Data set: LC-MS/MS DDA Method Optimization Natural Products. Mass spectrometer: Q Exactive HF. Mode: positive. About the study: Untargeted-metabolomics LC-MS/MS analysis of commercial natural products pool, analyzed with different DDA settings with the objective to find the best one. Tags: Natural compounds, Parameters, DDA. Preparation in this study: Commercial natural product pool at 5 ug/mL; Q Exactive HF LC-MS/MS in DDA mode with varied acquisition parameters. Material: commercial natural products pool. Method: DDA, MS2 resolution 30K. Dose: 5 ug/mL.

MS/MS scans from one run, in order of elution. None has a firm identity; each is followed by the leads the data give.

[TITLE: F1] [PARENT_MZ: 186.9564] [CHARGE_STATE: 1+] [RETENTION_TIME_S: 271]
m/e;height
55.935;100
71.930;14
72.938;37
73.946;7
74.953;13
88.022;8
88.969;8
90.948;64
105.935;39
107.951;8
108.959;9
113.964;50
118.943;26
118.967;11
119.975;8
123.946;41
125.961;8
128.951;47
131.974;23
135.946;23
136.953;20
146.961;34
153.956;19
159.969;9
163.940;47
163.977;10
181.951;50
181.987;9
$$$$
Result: Reads as inorganic or metal-containing ion. (p = 0.80)

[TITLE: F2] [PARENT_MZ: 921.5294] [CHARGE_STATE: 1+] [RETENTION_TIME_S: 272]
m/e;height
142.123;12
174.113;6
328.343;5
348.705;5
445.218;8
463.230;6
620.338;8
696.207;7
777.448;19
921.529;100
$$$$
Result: [M+Na]+ of C46H78N2O15; best candidate, uncertain: Spiramycin III, CCC(=O)OC1CC(=O)OC(C)CC=CC=CC(OC2CCC(N(C)C)C(C)O2)C(C)CC(CC=O)C(OC2OC(C)C(OC3CC(C)(O)C(O)C(C)O3)C(N(C)C)C2O)C1OC. Class: Organooxygen compounds. (p = 0.58).
Chance of each structure for C46H78N2O15 [M+Na]+: Spiramycin III, CCC(=O)OC1CC(=O)OC(C)CC=CC=CC(OC2CCC(N(C)C)C(C)O2)C(C)CC(CC=O)C(OC2OC(C)C(OC3CC(C)(O)C(O)C(C)O3)C(N(C)C)C2O)C1OC 0.58 | CCC(=O)OC1CC(=O)OC(C)CC=CC=CC(OC2CCC(N(C)C)C(C)O2)C(C)CC(OC=O)C(OC2OC(C)C(OC3CC(C)(O)C(O)C(C)O3)C(N(C)C)C2O)C1CC 0.05 | other 0.37

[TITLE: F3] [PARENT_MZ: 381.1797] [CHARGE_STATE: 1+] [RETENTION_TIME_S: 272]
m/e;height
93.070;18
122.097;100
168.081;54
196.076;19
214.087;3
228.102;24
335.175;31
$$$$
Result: Losses from the precursor: CH2O2 to 335.175. Main product ions: 335.175 C21H23N2O2+, 228.102 C14H14NO2+, 196.076 C13H10NO+, 168.081 C12H10N+, 122.097 C8H12N+, 93.070 C7H9+. Likely formula C22H24N2O4 ([M+H]+, ion C22H25N2O4+). (p = 0.86)

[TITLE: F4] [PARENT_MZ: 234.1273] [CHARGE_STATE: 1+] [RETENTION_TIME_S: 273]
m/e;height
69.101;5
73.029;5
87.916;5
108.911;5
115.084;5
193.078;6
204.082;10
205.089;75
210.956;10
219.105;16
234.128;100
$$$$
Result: Tentative formulas, best first: C17H16N+ (49% of fragment height). If right, neutral C17H15N, [M+H]+.

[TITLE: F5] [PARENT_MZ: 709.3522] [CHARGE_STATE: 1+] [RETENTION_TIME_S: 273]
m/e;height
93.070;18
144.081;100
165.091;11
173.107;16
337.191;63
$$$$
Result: Low-mass fragments fit 173.107 C11H13N2+, 144.081 C10H10N+, 93.070 C7H9+.

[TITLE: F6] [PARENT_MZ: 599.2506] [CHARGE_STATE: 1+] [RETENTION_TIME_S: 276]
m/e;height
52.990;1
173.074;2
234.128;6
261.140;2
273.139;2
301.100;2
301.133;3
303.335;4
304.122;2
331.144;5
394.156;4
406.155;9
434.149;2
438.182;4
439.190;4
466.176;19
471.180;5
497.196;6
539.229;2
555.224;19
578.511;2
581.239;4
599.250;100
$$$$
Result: Tentative formulas, best first: C33H35N4O7+ (86% of fragment height).

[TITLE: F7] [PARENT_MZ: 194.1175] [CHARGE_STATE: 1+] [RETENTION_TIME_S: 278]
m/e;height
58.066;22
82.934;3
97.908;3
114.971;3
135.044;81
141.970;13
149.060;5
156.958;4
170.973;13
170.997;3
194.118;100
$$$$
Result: Losses from the precursor: C3H9N to 135.044. Likely formula C11H15NO2 ([M+H]+, ion C11H16NO2+). A better scan would help confirm this. (p = 0.78)

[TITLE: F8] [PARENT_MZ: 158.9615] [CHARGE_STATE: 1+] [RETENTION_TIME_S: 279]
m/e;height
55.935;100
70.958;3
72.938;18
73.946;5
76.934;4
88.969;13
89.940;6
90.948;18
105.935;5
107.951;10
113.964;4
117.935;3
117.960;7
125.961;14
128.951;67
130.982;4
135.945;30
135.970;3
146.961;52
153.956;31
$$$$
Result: Reads as inorganic or metal-containing ion. (p = 0.80)

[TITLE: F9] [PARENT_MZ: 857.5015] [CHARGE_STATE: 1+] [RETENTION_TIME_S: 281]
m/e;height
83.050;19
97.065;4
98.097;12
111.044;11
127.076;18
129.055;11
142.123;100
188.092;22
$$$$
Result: Fragment formulas: 188.092 C8H14NO4+, 142.123 C8H16NO+, 83.050 C5H7O+. Tentative composition C43H73N2O15+. Class: Organooxygen compounds. (p = 0.74)

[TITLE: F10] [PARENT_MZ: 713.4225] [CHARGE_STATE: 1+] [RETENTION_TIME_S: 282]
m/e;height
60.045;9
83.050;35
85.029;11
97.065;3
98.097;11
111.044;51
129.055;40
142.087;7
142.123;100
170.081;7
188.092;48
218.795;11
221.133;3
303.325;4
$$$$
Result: Peaks explained: 188.092 C8H14NO4+, 142.123 C8H16NO+, 129.055 C6H9O3+, 111.044 C6H7O2+. Tentative composition C36H61N2O12+. (p = 0.77)

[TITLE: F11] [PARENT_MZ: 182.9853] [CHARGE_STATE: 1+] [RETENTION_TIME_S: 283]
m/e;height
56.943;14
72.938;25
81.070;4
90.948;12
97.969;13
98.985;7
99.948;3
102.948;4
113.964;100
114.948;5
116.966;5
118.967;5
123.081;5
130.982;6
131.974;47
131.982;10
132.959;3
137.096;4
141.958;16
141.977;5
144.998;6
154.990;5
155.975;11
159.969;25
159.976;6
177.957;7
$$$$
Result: Reads as inorganic or metal-containing ion. (p = 0.80)

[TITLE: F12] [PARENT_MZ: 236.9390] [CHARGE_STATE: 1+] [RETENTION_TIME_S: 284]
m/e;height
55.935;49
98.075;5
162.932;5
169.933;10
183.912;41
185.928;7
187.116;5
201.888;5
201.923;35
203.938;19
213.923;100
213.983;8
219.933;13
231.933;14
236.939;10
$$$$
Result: Reads as inorganic or metal-containing ion. (p = 0.80)

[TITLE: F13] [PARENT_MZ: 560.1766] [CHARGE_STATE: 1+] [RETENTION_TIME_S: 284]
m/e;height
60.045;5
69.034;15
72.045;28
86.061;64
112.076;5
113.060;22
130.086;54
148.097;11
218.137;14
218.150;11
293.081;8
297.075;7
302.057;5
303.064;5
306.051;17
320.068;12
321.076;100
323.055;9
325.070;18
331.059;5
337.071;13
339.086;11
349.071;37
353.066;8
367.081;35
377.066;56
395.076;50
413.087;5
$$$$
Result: Assigned ions: 395.076 C21H15O8+, 321.076 C19H13O5+, 130.086 C6H12NO2+, 86.061 C4H8NO+. [M+H]+ of C27H29NO12; a weak lead is COc1cccc2c1C(=O)c1c(O)c3c(c(O)c1C2=O)CC(O)(C(=O)C(O)O)CC3OC1CC(N)C(O)C(C)O1 or something close to it. (p = 0.52).
Chance of each structure for C27H29NO12 [M+H]+: COc1cccc2c1C(=O)c1c(O)c3c(c(O)c1C2=O)CC(O)(C(=O)C(O)O)CC3OC1CC(N)C(O)C(C)O1 0.23 | COc1cccc2c1C(=O)c1c(O)c3c(c(O)c1C2=O)CC(O)(C(=O)CO)CC3(O)OC1CC(N)C(O)C(C)O1 0.04 | other 0.73

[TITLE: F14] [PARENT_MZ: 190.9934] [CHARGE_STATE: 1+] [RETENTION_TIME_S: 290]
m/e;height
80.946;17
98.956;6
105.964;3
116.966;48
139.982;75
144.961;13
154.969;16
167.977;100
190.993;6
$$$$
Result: Reads as inorganic or metal-containing ion. (p = 0.80)

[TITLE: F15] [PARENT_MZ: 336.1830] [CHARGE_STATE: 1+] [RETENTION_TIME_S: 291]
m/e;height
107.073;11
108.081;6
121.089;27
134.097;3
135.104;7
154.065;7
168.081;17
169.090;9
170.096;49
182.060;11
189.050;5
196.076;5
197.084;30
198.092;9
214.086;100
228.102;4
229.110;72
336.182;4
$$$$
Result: Low-mass fragments fit 170.096 C12H12N+, 108.081 C7H10N+.
